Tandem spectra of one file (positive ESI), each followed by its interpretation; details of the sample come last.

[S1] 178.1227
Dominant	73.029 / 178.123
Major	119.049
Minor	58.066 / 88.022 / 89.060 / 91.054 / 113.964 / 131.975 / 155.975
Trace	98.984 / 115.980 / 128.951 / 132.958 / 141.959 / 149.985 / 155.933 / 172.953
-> Mass differences fit C3H9N to 119.049. Ion formula C11H16NO+; adduct and structure open. Some main peaks are unassigned, so the spectrum may be mixed. Elutes at 8 s.

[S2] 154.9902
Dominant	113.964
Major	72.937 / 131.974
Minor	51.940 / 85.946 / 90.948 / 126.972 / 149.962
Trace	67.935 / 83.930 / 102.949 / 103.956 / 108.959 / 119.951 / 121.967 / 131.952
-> Likely inorganic or metal-containing ion. Elutes at 9 s.

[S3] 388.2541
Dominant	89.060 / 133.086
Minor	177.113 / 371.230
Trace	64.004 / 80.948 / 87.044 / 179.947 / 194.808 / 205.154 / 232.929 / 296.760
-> [M+NH4]+ of C16H34O9, probably Octaethylene glycol, OCCOCCOCCOCCOCCOCCOCCOCCO. Elutes at 9 s.
Chance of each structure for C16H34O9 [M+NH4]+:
- Octaethylene glycol, OCCOCCOCCOCCOCCOCCOCCOCCO, p=0.89
- other, p=0.11

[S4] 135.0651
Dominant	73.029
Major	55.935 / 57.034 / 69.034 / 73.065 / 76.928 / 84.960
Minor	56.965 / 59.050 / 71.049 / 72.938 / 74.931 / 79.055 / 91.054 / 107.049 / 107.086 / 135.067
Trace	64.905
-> Ion C5H11O4+, likely [M+H]+ of C5H10O4; structure open. Elutes at 10 s.
Chance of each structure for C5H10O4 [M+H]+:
- 2,5-Anhydro-xylitol, OCC1OCC(O)C1O, p=0.13
- oxane-3,4,5-triol, OC1COCC(O)C1O, p=0.11
- 1-(oxiran-2-yl)propane-1,2,3-triol, OCC(O)C(O)C1CO1, p=0.04
- other, p=0.72

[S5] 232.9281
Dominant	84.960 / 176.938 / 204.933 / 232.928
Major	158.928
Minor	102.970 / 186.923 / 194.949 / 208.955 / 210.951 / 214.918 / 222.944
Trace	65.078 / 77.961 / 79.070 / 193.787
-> Likely inorganic or metal-containing ion. Elutes at 10 s.

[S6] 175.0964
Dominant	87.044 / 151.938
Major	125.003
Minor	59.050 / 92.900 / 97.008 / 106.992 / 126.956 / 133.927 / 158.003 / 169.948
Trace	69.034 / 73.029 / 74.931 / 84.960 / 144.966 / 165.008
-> Ion formula C8H15O4+; adduct and structure open. This scan alone may not settle the call. Some main peaks are unassigned, so the spectrum may be mixed. Elutes at 12 s.

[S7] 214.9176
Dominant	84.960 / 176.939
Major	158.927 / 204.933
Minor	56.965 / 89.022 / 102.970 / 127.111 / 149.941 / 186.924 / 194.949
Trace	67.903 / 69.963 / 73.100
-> Likely inorganic or metal-containing ion. Elutes at 13 s.

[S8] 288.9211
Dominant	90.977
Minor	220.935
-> Likely inorganic or metal-containing ion. This scan alone may not settle the call. Elutes at 14 s.

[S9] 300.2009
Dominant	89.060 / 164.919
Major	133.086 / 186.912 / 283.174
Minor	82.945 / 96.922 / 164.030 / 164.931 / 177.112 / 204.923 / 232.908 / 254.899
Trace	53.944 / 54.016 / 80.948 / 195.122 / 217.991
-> Mass differences fit NH3 to 283.174. Ion formula C12H30NO7+; adduct and structure open. This ion alone may not settle the call. Some main peaks are unassigned, so the spectrum may be mixed. Elutes at 14 s.

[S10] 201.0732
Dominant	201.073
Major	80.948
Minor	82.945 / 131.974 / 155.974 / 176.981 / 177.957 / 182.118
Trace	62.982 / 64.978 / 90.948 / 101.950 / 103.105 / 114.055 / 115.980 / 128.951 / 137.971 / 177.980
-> Likely inorganic or metal-containing ion. This scan alone may not settle the call. Elutes at 15 s.

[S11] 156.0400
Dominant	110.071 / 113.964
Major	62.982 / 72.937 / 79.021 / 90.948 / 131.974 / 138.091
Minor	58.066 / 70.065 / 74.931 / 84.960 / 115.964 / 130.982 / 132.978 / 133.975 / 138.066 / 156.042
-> Best ion formula, uncertain: C5H6N3O3+. This ion alone may not settle the call. Some main peaks are unassigned, so the spectrum may be mixed. Elutes at 15 s.

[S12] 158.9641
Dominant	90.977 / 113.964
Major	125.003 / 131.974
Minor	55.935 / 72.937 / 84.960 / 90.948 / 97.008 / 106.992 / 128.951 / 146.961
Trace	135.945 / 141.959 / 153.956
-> Likely inorganic or metal-containing ion. This scan alone may not settle the call. Elutes at 16 s.

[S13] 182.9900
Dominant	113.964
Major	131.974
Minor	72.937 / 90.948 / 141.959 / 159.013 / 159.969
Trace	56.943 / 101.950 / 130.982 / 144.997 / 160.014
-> Likely inorganic or metal-containing ion. Elutes at 16 s.

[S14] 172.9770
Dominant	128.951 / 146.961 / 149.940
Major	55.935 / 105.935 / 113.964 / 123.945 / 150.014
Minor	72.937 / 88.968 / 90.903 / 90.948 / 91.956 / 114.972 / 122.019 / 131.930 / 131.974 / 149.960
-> Likely inorganic or metal-containing ion. Elutes at 17 s.

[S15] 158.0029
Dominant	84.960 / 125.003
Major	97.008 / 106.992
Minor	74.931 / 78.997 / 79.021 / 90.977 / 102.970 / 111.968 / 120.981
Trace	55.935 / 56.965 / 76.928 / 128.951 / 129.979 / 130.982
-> Probably not a sample metabolite as such: calcium adduct ion, CaC6H4N3+. Elutes at 17 s.

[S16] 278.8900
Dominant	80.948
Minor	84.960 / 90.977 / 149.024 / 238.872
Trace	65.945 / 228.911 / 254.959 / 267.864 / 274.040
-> Likely inorganic or metal-containing ion. Elutes at 17 s.

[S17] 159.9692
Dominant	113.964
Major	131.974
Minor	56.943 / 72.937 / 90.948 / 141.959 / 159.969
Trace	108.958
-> Likely inorganic or metal-containing ion. Elutes at 18 s.

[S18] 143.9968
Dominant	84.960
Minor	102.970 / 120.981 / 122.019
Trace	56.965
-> Likely inorganic or metal-containing ion. Elutes at 18 s.

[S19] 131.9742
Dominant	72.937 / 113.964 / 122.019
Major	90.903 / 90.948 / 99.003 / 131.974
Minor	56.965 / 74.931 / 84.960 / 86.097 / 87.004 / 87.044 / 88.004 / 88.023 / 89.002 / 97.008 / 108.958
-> Likely inorganic or metal-containing ion. Elutes at 19 s.

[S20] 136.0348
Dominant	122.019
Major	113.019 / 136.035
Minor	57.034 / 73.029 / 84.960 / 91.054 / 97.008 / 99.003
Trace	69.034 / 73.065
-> By mass alone: 91.054 C7H7+. Elutes at 19 s.

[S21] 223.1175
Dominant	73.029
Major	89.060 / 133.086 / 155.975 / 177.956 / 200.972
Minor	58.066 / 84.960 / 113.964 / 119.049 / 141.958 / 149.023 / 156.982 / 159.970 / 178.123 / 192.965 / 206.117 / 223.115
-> Ion C9H19O6+, likely [M+H]+ of C9H18O6; structure open. Elutes at 20 s.

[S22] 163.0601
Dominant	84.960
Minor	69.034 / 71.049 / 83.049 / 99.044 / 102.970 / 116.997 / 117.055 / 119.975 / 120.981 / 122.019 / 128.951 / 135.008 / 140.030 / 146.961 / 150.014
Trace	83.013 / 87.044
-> Mass differences fit CH2O2 to 117.055, CH2O2 + H2O to 99.044. Ion formula C6H11O5+; adduct and structure open. This scan alone may not settle the call. Some main peaks are unassigned, so the spectrum may be mixed. Elutes at 20 s.

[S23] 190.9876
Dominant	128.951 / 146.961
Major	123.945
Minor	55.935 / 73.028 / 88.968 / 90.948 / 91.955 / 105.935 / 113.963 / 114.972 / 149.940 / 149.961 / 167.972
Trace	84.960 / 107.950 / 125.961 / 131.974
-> Likely inorganic or metal-containing ion. Elutes at 21 s.

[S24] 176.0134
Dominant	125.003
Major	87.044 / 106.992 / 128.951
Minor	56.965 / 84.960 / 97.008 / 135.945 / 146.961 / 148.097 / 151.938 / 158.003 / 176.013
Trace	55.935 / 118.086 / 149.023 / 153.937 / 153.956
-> Probably not a sample metabolite as such: calcium adduct ion, CaC6H6N3O+. Elutes at 22 s.

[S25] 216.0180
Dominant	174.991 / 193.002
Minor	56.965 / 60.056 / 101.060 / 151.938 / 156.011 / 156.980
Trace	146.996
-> Likely metal adduct ion. Elutes at 22 s.

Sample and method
Instrument: Q Exactive
Preparation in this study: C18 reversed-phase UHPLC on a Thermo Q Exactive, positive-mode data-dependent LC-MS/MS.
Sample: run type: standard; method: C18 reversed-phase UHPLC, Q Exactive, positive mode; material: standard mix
Dataset: EMP 500 Metabolomics
Repository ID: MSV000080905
